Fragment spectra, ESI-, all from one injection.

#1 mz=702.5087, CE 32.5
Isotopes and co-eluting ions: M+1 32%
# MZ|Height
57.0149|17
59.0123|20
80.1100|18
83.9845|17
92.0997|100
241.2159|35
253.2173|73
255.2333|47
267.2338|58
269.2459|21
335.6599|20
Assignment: Ion formula C38H73NO8P-; adduct and structure open. Retention time: 195 s.

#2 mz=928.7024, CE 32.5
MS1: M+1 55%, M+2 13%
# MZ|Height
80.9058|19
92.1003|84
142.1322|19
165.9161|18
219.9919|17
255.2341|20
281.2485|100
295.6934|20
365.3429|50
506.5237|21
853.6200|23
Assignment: Best ion formula, uncertain: C52H99NO10P-. Retention time: 213 s.

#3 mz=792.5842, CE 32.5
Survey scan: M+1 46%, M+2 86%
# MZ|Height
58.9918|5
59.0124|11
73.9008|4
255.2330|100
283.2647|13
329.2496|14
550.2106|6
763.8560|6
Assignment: Likely the lipid HexCer 34:0;O4 (C40H79NO10, [M+CH3COO]-). (p = 0.72). Retention time: 211 s.
Peak assignments: m/z 283.2647 C18H35O2-; m/z 255.2330 C16H31O2-

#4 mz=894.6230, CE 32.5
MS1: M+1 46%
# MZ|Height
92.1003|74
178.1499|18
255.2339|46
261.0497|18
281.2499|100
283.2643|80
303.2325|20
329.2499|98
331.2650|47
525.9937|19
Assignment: Ion formula C48H90NNaO10P-; adduct and structure open. Another ion of the same compound would help confirm this. Retention time: 198 s.

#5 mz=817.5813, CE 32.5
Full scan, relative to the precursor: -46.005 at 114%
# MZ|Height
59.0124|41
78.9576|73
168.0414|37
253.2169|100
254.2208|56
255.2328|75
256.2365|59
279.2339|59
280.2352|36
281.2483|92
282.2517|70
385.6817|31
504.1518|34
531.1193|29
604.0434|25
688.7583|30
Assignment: Ion formula C44H83NO10P-; adduct and structure open. What was isolated is the M+1 isotope of that ion. Retention time: 204 s.

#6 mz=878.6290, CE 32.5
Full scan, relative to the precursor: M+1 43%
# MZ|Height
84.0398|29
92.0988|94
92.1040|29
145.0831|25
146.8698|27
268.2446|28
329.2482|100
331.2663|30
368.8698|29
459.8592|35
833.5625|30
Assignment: Best ion formula, uncertain: C50H89NO9P-. Another ion of the same compound would help confirm this. Some main peaks are unassigned, so the spectrum may be mixed. Retention time: 200 s.

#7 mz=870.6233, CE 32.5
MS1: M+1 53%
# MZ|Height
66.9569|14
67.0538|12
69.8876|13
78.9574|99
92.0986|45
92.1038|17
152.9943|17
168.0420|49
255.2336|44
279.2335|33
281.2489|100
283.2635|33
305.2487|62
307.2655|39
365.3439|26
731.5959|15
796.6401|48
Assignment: Best ion formula, uncertain: C48H89NO10P-. Retention time: 204 s.
Peak assignments: m/z 731.5959 C42H84O7P-; m/z 305.2487 C20H33O2-; m/z 283.2635 C18H35O2-; m/z 281.2489 C18H33O2-; m/z 279.2335 C18H31O2-; m/z 255.2336 C16H31O2-; m/z 168.0420 C8H8O4-•

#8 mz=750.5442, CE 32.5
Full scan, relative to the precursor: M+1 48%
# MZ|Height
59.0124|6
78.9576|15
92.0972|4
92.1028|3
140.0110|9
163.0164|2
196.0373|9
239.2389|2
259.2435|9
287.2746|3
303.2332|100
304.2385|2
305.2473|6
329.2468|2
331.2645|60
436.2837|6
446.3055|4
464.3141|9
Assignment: Likely the lipid PE O-38:5 (C43H78NO7P, [M-H]-). (p = 0.84). Retention time: 201 s.
Peak assignments: m/z 464.3141 C23H47NO6P-; m/z 436.2837 C21H43NO6P-; m/z 331.2645 C22H35O2-; m/z 303.2332 C20H31O2-; m/z 259.2435 C19H31-; m/z 196.0373 C5H11NO5P-; m/z 140.0110 C2H7NO4P-

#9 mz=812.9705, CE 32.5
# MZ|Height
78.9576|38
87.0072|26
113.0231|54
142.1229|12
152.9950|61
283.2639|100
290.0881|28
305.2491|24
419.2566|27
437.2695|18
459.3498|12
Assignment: Reads as multiply charged ion. Another ion of the same compound would help confirm this. (p = 0.90) The spectrum may be mixed. Retention time: 188 s.

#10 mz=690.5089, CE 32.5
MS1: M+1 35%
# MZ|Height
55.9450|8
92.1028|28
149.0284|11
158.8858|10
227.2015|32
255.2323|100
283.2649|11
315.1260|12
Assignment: C37H73NO8P-; most likely C37H74NO8P as [M-H]-. No structure assigned. (p = 0.81). Retention time: 197 s.
Peak assignments: m/z 283.2649 C18H35O2-; m/z 255.2323 C16H31O2-; m/z 227.2015 C14H27O2-

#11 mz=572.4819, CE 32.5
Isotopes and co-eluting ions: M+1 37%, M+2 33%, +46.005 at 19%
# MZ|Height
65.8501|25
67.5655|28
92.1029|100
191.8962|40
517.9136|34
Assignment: Ion formula C34H67ClNO3-; adduct and structure open. Another ion of the same compound would help confirm this. Some main peaks are unassigned, so the spectrum may be mixed. Retention time: 199 s.

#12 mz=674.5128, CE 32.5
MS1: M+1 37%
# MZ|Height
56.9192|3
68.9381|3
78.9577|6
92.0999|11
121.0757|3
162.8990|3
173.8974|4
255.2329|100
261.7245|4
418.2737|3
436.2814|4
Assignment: Likely the lipid PE O-32:1 (C37H74NO7P, [M-H]-). A better scan would help confirm this. (p = 0.75). Retention time: 199 s.
Peak assignments: m/z 255.2329 C16H31O2-

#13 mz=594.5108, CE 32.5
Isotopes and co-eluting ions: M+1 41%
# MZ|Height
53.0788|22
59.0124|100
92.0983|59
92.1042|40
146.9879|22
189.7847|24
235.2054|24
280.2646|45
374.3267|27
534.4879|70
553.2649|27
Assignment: Best ion formula, uncertain: C36H68NO5-. Retention time: 194 s.

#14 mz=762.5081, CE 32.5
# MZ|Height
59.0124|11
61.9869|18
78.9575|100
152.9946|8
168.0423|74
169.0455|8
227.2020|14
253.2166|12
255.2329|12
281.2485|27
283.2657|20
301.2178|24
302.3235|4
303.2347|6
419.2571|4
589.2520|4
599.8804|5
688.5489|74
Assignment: Best ion formula, uncertain: C43H73NO8P-. The spectrum may be mixed. Retention time: 190 s.

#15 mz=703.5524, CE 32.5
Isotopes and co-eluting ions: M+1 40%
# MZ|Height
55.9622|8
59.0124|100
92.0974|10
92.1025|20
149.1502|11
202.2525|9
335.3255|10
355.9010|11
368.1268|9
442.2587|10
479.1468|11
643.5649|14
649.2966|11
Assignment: Best ion formula, uncertain: C43H75O7-. Retention time: 217 s.

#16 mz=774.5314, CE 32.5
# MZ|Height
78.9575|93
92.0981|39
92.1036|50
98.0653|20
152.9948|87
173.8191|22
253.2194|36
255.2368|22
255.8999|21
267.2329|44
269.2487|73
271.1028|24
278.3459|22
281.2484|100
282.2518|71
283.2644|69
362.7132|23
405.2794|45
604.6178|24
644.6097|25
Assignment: Ion formula C41H77NO10P-; adduct and structure open. A better scan would help confirm this. Retention time: 190 s.

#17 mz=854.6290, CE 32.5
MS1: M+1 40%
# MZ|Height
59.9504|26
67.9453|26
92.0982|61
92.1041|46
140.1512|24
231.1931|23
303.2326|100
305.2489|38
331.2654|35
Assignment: Best ion formula, uncertain: C46H90NNaO9P-. Another ion of the same compound would help confirm this. Some main peaks are unassigned, so the spectrum may be mixed. Retention time: 207 s.

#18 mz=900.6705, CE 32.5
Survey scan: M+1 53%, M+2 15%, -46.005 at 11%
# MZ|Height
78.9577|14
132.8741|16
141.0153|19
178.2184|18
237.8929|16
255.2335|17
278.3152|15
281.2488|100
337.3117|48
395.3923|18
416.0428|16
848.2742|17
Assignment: Best ion formula, uncertain: C50H95NO10P-. Class: Glycerophospholipids. (p = 0.85). Retention time: 207 s.
Peak assignments: m/z 337.3117 C22H41O2-; m/z 281.2488 C18H33O2-; m/z 255.2335 C16H31O2-

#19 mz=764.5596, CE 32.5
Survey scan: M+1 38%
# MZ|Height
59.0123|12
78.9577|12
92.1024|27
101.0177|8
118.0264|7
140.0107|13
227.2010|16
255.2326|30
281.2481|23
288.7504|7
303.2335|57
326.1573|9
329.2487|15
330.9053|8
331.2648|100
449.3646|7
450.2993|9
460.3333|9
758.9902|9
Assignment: C44H79NO7P-; most likely C44H80NO7P as [M-H]-. No structure assigned. Class: Glycerophospholipids. (p = 0.81). Retention time: 204 s.
Peak assignments: m/z 450.2993 C22H45NO6P-; m/z 449.3646 C28H49O4-; m/z 331.2648 C22H35O2-; m/z 329.2487 C22H33O2-; m/z 303.2335 C20H31O2-; m/z 281.2481 C18H33O2-; m/z 255.2326 C16H31O2-; m/z 227.2010 C14H27O2-; m/z 140.0107 C6H4O4-•

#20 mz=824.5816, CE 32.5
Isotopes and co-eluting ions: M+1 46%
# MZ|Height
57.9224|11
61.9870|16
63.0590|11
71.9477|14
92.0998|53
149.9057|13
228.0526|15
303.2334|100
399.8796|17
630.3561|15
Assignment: Best ion formula, uncertain: C46H83NO9P-. Some main peaks are unassigned, so the spectrum may be mixed. Retention time: 194 s.

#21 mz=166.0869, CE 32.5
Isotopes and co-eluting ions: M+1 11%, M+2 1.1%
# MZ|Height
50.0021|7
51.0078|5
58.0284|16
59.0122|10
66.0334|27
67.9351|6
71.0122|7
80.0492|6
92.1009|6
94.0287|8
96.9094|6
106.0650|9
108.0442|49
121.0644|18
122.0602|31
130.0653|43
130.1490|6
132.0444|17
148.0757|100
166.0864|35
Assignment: Precursor loses H2O to 148.0757, 2 H2O to 130.0653, CH3NO to 121.0644. Retention time: 231 s.

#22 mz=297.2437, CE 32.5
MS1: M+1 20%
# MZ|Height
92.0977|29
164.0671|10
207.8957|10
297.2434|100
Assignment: Ion formula C18H33O3-; adduct and structure open. Retention time: 212 s.

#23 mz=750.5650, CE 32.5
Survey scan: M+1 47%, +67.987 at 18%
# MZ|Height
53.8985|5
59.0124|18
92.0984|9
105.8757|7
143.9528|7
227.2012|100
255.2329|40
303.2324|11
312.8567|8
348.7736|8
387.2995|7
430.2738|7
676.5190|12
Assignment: C40H81NO9P-; most likely C38H78NO7P as [M+CH3COO]-. No structure assigned. Class: Glycerophospholipids. A better scan would help confirm this. (p = 0.91). Retention time: 193 s.
Peak assignments: m/z 303.2324 C20H31O2-; m/z 255.2329 C16H31O2-; m/z 227.2012 C14H27O2-

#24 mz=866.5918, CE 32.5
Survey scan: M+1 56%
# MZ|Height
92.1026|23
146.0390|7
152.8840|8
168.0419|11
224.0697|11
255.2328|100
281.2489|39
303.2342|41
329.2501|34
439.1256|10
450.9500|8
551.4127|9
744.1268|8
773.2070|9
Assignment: C48H85NO10P-; most likely C46H82NO8P as [M+CH3COO]-. No structure assigned. (p = 0.78). Retention time: 197 s.
Peak assignments: m/z 281.2489 C18H33O2-; m/z 255.2328 C16H31O2-; m/z 224.0697 C7H15NO5P-; m/z 168.0419 C8H8O4-•

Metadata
Source: Homo sapiens
Mass spectrometer: Thermo Q Exactive Orbitrap
Method: negative ion mode, C18 reversed phase
Extract: methanol
Material: melanoma cells
Strain: A375
Sample: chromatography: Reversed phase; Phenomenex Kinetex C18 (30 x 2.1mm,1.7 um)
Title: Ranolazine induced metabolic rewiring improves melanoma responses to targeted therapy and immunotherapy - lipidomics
